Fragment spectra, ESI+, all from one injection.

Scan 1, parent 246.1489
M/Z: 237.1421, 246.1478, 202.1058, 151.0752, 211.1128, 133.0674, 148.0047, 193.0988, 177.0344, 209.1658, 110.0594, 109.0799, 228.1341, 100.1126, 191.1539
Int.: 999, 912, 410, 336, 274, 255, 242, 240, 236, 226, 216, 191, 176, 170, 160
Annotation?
Tentative composition C15H20NO2+. A better scan would help confirm this. Much of the strong signal is not assigned to this ion. Elutes at 114 s.

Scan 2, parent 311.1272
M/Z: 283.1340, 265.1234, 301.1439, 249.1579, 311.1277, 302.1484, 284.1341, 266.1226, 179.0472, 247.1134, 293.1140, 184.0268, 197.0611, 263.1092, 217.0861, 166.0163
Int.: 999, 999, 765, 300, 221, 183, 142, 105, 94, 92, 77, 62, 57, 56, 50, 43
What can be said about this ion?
Tentative composition C19H19O4+. Possibly formed in the source. Elutes at 115 s.

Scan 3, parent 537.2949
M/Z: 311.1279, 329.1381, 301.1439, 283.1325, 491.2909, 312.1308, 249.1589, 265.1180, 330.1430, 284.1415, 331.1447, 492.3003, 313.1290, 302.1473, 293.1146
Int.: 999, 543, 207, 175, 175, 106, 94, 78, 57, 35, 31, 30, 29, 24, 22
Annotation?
Candidate ion formulas, none certain: C31H41N2O6+, score 0.39. Elutes at 118 s.

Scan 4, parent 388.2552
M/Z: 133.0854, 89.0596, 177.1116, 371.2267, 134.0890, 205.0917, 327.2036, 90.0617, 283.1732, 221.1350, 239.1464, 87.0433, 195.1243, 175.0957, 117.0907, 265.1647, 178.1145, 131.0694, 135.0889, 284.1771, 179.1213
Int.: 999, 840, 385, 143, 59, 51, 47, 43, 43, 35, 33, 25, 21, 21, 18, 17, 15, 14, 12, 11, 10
ion: C6H13O3+ (*CCOCCOCCO), C4H9O2+ (*CCOCCO), C8H17O4+ (*CCOCCOCCOCCO), C16H35O9+, -, -, -, -, -, -, -, -, -, -, -, -, -, -, -, -, -
Annotation?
Likely Octaethylene glycol, OCCOCCOCCOCCOCCOCCOCCOCCO (C16H34O9, [M+NH4]+). Class: Organooxygen compounds. (p = 0.89). Elutes at 178 s.
Ranked candidates for C16H34O9 [M+NH4]+: 89% Octaethylene glycol, OCCOCCOCCOCCOCCOCCOCCOCCO; 11% not listed

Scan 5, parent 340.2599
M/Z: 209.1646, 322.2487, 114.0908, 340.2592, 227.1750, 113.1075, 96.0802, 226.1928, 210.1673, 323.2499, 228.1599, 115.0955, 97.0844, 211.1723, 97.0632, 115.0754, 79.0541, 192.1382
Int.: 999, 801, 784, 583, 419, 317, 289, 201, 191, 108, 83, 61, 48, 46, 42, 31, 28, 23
ion: C12H21N2O+, C18H32N3O2+, C6H12NO+, precursor, C12H23N2O2+, C6H13N2+, C6H10N+, -, -, -, C12H22NO3+, -, -, -, -, -, -, -
Annotation?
Likely O=C1CCCCCNC(=O)CCCCCNC(=O)CCCCCN1 (C18H33N3O3, [M+H]+). Class: Lactams. (p = 0.74). Elutes at 181 s.
Ranked candidates for C18H33N3O3 [M+H]+: 74% O=C1CCCCCNC(=O)CCCCCNC(=O)CCCCCN1; 26% not listed

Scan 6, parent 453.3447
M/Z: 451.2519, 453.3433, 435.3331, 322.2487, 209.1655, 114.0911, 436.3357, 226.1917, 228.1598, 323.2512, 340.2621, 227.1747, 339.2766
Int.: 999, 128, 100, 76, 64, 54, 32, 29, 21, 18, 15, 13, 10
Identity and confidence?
Tentative composition C24H45N4O4+. Much of the strong signal is not assigned to this ion. Elutes at 204 s.

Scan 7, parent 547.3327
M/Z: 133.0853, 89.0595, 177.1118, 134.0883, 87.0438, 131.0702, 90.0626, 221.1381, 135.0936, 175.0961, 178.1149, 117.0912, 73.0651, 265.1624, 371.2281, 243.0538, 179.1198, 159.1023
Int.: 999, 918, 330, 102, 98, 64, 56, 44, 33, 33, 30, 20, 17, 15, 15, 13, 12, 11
ion: C6H13O3+, C4H9O2+, C8H17O4+, -, C4H7O2+, C6H11O3+, -, C10H21O5+, -, -, -, -, -, -, -, -, -, -
What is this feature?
[M+H]+ of C24H50O13; best candidate, uncertain: dodecaethylene glycol, OCCOCCOCCOCCOCCOCCOCCOCCOCCOCCOCCOCCO. Class: Organooxygen compounds. (p = 0.69). Elutes at 206 s.
Ranked candidates for C24H50O13 [M+H]+: 69% dodecaethylene glycol, OCCOCCOCCOCCOCCOCCOCCOCCOCCOCCOCCOCCO; 31% not listed

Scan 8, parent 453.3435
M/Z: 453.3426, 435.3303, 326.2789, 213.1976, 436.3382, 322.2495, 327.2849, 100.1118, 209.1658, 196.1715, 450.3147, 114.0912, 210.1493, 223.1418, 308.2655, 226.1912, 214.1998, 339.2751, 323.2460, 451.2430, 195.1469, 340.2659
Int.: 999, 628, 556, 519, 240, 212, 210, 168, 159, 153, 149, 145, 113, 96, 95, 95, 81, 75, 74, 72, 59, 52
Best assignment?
Ion C24H45N4O4+, likely [M+H]+ of C24H44N4O4; structure open. Elutes at 210 s.

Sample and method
Source given for the study: Marine Sediment
Acquired on: impact
Run details: material: marine reef sediment; method: C18 RP-UHPLC, positive mode, Bruker maXis Impact; extract: 50% methanol
Dataset: SEED Sediment Samples Dec 2018
Tags: Marine Sediment, Reef, Soil
